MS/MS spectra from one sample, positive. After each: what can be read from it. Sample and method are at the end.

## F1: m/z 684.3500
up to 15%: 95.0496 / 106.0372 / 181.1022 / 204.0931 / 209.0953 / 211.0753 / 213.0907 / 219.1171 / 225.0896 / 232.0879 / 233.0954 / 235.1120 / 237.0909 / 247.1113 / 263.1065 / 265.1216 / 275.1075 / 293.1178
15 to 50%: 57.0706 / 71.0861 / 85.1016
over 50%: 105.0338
Fragments with one fitting formula: 95.0496 C6H7O+, 85.1016 C6H13+, 71.0861 C5H11+, 57.0706 C4H9+. Retention time: 6.3 min.

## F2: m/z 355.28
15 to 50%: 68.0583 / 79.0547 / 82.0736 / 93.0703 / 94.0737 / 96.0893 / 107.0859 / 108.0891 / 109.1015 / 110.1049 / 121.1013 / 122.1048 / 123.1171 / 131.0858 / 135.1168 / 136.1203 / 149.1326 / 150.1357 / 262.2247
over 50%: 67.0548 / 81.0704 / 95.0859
Fragments with one fitting formula: 149.1326 C11H17+, 135.1168 C10H15+, 131.0858 C10H11+, 123.1171 C9H15+, 109.1015 C8H13+, 107.0859 C8H11+, 95.0859 C7H11+, 93.0703 C7H9+, 81.0704 C6H9+, 79.0547 C6H7+, 67.0548 C5H7+. Retention time: 5.2 min.

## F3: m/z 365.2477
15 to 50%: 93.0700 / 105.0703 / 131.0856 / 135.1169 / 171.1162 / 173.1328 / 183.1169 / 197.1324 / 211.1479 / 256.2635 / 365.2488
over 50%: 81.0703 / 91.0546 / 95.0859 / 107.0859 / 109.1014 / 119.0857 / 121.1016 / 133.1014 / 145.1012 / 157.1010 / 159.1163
Fragments with one fitting formula: 173.1328 C13H17+, 157.1010 C12H13+, 145.1012 C11H13+, 135.1169 C10H15+, 133.1014 C10H13+, 131.0856 C10H11+, 119.0857 C9H11+, 109.1014 C8H13+, 107.0859 C8H11+, 105.0703 C8H9+, 95.0859 C7H11+, 93.0700 C7H9+, 91.0546 C7H7+, 81.0703 C6H9+. Often a marker: 91.0546 (benzyl or tropylium); isomers are possible. Retention time: 5.7 min.

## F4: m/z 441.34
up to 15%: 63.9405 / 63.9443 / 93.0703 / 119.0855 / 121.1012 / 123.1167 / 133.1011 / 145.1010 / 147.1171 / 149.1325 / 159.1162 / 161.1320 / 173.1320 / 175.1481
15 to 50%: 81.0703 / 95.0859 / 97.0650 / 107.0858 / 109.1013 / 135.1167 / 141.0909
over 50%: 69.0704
Fragments with one fitting formula: 161.1320 C12H17+, 149.1325 C11H17+, 147.1171 C11H15+, 145.1010 C11H13+, 135.1167 C10H15+, 133.1011 C10H13+, 123.1167 C9H15+, 119.0855 C9H11+, 109.1013 C8H13+, 107.0858 C8H11+, 97.0650 C6H9O+, 95.0859 C7H11+, 93.0703 C7H9+, 81.0703 C6H9+, 69.0704 C5H9+. Retention time: 5.6 min.

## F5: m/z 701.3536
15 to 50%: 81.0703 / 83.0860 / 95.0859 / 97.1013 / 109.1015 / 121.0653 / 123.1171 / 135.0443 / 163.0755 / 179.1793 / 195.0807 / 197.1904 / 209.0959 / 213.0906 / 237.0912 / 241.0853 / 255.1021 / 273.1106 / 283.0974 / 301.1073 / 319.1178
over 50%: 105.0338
Fragments with one fitting formula: 123.1171 C9H15+, 121.0653 C8H9O+, 109.1015 C8H13+, 97.1013 C7H13+, 95.0859 C7H11+, 83.0860 C6H11+, 81.0703 C6H9+. Retention time: 6.3 min.

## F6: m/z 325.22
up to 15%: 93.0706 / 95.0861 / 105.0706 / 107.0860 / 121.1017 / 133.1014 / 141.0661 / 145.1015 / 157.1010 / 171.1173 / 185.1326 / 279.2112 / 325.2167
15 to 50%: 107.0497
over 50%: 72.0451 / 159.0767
Fragments with one fitting formula: 159.0767 C6H11N2O3+, 107.0860 C8H11+, 107.0497 C7H7O+, 93.0706 C7H9+, 72.0451 C3H6NO+. Retention time: 4.9 min.

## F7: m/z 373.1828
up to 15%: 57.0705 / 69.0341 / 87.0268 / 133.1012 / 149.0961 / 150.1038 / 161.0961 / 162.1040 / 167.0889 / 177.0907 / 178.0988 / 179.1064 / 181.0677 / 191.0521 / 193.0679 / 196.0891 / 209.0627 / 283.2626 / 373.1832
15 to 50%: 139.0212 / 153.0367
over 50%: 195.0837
Fragments with one fitting formula: 149.0961 C10H13O+, 133.1012 C10H13+, 69.0341 C4H5O+, 57.0705 C4H9+. Retention time: 6.6 min.

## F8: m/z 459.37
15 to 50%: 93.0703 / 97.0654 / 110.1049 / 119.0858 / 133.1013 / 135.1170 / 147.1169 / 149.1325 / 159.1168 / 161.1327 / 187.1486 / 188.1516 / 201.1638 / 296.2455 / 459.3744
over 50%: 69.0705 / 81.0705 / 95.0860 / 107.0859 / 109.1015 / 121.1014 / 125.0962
Fragments with one fitting formula: 161.1327 C12H17+, 159.1168 C12H15+, 149.1325 C11H17+, 147.1169 C11H15+, 135.1170 C10H15+, 133.1013 C10H13+, 125.0962 C8H13O+, 119.0858 C9H11+, 109.1015 C8H13+, 107.0859 C8H11+, 97.0654 C6H9O+, 95.0860 C7H11+, 93.0703 C7H9+, 81.0705 C6H9+, 69.0705 C5H9+. Retention time: 5.7 min.

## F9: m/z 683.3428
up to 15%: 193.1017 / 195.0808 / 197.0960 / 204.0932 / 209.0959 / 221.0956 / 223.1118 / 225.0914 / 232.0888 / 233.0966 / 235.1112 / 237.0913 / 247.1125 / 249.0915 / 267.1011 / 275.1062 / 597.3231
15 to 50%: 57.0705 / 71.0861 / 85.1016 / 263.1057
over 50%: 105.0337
Fragments with one fitting formula: 85.1016 C6H13+, 71.0861 C5H11+, 57.0705 C4H9+. Retention time: 6.4 min.

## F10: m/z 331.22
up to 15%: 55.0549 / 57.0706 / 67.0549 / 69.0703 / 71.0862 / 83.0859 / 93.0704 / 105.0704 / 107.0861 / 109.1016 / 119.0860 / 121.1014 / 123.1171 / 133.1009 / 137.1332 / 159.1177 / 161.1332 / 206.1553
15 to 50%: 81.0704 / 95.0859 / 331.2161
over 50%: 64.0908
Fragments with one fitting formula: 161.1332 C12H17+, 159.1177 C12H15+, 137.1332 C10H17+, 133.1009 C10H13+, 123.1171 C9H15+, 119.0860 C9H11+, 109.1016 C8H13+, 107.0861 C8H11+, 105.0704 C8H9+, 95.0859 C7H11+, 93.0704 C7H9+, 83.0859 C6H11+, 81.0704 C6H9+, 71.0862 C5H11+, 69.0703 C5H9+, 67.0549 C5H7+, 57.0706 C4H9+, 55.0549 C4H7+. Retention time: 6.3 min.

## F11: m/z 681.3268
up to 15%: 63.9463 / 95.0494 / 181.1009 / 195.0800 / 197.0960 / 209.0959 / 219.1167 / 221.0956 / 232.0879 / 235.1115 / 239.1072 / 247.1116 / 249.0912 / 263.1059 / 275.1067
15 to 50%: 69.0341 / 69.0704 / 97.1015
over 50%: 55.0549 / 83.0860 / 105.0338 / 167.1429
Fragments with one fitting formula: 97.1015 C7H13+, 95.0494 C6H7O+, 83.0860 C6H11+, 69.0704 C5H9+, 69.0341 C4H5O+, 55.0549 C4H7+. Retention time: 6.3 min.

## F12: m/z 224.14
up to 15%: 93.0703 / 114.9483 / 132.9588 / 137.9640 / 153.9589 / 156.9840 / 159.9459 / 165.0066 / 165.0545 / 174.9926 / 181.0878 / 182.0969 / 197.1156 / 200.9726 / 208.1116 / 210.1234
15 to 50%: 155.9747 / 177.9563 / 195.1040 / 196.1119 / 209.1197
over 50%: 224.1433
Fragments with one fitting formula: 93.0703 C7H9+. Retention time: 6.2 min.

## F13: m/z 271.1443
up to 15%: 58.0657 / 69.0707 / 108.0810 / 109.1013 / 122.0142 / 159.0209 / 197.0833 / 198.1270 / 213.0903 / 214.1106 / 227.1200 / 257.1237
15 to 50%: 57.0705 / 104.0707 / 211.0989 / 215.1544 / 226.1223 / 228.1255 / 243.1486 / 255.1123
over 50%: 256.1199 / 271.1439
Fragments with one fitting formula: 109.1013 C8H13+, 108.0810 C7H10N+, 104.0707 C4H10NO2+, 58.0657 C3H8N+, 57.0705 C4H9+. Retention time: 4.5 min.

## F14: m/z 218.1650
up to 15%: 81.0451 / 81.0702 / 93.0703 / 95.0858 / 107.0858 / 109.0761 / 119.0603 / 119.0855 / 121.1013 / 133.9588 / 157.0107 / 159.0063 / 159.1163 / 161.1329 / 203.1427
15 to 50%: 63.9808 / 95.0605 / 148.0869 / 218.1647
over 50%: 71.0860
Fragments with one fitting formula: 161.1329 C12H17+, 148.0869 C8H10N3+, 119.0603 C7H7N2+, 109.0761 C6H9N2+, 107.0858 C8H11+, 95.0858 C7H11+, 95.0605 C5H7N2+, 93.0703 C7H9+, 81.0451 C4H5N2+, 71.0860 C5H11+. Retention time: 4.9 min.

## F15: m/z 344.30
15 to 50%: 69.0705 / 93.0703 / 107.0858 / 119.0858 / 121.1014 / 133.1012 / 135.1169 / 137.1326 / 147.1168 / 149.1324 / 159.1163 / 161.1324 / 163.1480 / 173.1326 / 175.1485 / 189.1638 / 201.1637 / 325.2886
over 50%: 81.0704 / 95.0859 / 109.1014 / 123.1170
Fragments with one fitting formula: 137.1326 C10H17+, 135.1169 C10H15+, 133.1012 C10H13+, 123.1170 C9H15+, 119.0858 C9H11+, 109.1014 C8H13+, 107.0858 C8H11+, 95.0859 C7H11+, 93.0703 C7H9+, 81.0704 C6H9+, 69.0705 C5H9+. Retention time: 6.2 min.

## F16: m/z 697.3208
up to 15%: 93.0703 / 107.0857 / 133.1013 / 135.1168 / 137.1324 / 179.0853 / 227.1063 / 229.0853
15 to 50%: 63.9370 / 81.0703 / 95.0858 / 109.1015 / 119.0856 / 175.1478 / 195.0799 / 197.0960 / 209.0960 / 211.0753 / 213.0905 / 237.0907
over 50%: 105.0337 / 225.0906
Fragments with one fitting formula: 137.1324 C10H17+, 135.1168 C10H15+, 133.1013 C10H13+, 119.0856 C9H11+, 109.1015 C8H13+, 107.0857 C8H11+, 95.0858 C7H11+, 93.0703 C7H9+, 81.0703 C6H9+. Retention time: 6.3 min.

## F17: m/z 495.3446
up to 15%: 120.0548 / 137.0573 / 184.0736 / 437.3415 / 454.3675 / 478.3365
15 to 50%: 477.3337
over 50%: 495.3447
Not annotated. Retention time: 5.9 min.

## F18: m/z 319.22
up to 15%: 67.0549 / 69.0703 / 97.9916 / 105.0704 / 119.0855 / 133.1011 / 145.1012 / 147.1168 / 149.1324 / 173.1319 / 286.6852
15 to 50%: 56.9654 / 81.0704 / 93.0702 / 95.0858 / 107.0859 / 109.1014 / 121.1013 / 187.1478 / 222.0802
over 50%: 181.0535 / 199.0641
Fragments with one fitting formula: 149.1324 C11H17+, 147.1168 C11H15+, 145.1012 C11H13+, 133.1011 C10H13+, 119.0855 C9H11+, 109.1014 C8H13+, 107.0859 C8H11+, 105.0704 C8H9+, 95.0858 C7H11+, 93.0702 C7H9+, 81.0704 C6H9+, 69.0703 C5H9+, 67.0549 C5H7+. Retention time: 5.7 min.

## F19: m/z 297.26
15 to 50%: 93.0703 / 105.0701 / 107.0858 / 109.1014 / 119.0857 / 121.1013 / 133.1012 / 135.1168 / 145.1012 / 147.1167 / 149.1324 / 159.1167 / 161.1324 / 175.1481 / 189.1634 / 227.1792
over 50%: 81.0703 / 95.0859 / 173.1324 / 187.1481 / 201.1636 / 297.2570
Fragments with one fitting formula: 109.1014 C8H13+, 95.0859 C7H11+, 93.0703 C7H9+, 81.0703 C6H9+. Retention time: 5.9 min.

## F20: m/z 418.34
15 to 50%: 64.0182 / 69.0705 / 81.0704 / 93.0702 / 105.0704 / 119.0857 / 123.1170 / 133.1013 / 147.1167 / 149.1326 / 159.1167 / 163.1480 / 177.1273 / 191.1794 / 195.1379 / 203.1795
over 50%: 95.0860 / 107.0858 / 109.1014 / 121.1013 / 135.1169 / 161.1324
Fragments with one fitting formula: 163.1480 C12H19+, 161.1324 C12H17+, 159.1167 C12H15+, 149.1326 C11H17+, 147.1167 C11H15+, 135.1169 C10H15+, 133.1013 C10H13+, 123.1170 C9H15+, 119.0857 C9H11+, 109.1014 C8H13+, 107.0858 C8H11+, 105.0704 C8H9+, 95.0860 C7H11+, 93.0702 C7H9+, 81.0704 C6H9+, 69.0705 C5H9+, 64.0182 C4H2N+. Retention time: 6.3 min.

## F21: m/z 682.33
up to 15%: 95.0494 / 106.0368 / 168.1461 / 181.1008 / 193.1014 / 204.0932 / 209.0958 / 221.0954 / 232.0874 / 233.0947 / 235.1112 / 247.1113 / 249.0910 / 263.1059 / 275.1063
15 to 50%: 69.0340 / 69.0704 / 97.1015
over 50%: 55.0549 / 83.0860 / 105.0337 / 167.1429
Fragments with one fitting formula: 97.1015 C7H13+, 95.0494 C6H7O+, 83.0860 C6H11+, 69.0704 C5H9+, 69.0340 C4H5O+, 55.0549 C4H7+. Retention time: 6.3 min.

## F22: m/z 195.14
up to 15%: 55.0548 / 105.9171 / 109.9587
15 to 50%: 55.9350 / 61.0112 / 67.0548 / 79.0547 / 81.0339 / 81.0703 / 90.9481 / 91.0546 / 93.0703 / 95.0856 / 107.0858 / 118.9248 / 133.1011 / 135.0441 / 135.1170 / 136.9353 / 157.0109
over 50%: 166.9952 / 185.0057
Fragments with one fitting formula: 135.1170 C10H15+, 107.0858 C8H11+, 95.0856 C7H11+, 93.0703 C7H9+, 91.0546 C7H7+, 81.0703 C6H9+, 81.0339 C5H5O+, 79.0547 C6H7+, 67.0548 C5H7+, 55.0548 C4H7+. Often a marker: 91.0546 (benzyl or tropylium); isomers are possible. Retention time: 4.7 min.

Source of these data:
Organism: Euphorbiaceae
Instrument: Q-Exactive Plus
Preparation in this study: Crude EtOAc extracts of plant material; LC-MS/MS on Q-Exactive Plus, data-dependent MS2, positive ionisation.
Setting: New Caledonia
Material: plant crude extract
Method: Q-Exactive Plus, ddMS2, positive mode
Extract: ethyl acetate
Data set: New Caledonian Euphorbiaceae part2
